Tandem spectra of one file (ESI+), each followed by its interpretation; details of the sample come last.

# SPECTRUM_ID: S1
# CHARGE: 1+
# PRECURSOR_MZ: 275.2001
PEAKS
81.0704 | 27 "C6H9+"
88.0760 | 23
95.0859 | 31 "C7H11+"
105.0702 | 27 "C8H9+"
106.0864 | 22
107.0858 | 34 "C8H11+"
115.0752 | 26 "C6H11O2+"
133.1012 | 33 "C10H13+"
147.1167 | 30 "C11H15+"
201.1633 | 43 "C15H21+"
223.1346 | 49
225.1634 | 28 "C17H21+"
243.1739 | 46 "C17H23O+"
275.1997 | 100 "C18H27O2+ (precursor)"
Annotation: Composition C18H27O2+; not identified further. Estimated probability 0.99. Observed at 364 s.

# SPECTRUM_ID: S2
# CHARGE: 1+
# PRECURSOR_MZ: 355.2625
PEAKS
95.0858 | 9 "C7H11+"
105.0702 | 10 "C8H9+"
107.0857 | 9 "C8H11+"
145.1012 | 16 "C11H13+"
147.1165 | 12 "C11H15+"
159.1170 | 24 "C12H15+"
161.1322 | 9 "C12H17+"
173.1323 | 10 "C13H17+"
187.1115 | 29 "C13H15O+"
199.1484 | 16 "C15H19+"
213.1636 | 12 "C16H21+"
315.1954 | 57
337.2517 | 14 "C24H33O+"
355.2626 | 100 "C24H35O2+ (precursor)"
Annotation: Likely formula C24H38O4 ([M+H-2H2O]+, ion C24H35O2+). Class: Steroids and steroid derivatives. Estimated probability 0.87. Observed at 365 s.

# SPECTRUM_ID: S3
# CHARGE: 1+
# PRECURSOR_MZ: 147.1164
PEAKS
64.9278 | 3
67.0550 | 3 "C5H7+"
81.0706 | 4 "C6H9+"
91.0546 | 34 "C7H7+"
105.0701 | 58 "C8H9+"
119.0494 | 28
119.0857 | 49 "C9H11+"
120.0890 | 5
122.0192 | 6
123.9645 | 20
124.0149 | 46
130.0289 | 13
142.0254 | 6
147.1167 | 100 "C11H15+ (precursor)"
Annotation: Tentative composition C11H15+. A better scan would help confirm this. Estimated probability 0.87. Observed at 365 s.

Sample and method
Sample origin: Rattus norvegicus
Acquired on: Q Exactive
Sample: latitude and longitude as deposited: 42.06 N, 87.67 W; extract: methanol-water methanol-water (1:1); material: feces; method: C18 reverse phase, positive mode, Q Exactive; time: time point 2; strain: Sprague Dawley; treatment: prebiotic diet (GOS and polydextrose)
Title: ONR Primary - Stool and Plasma
Keywords: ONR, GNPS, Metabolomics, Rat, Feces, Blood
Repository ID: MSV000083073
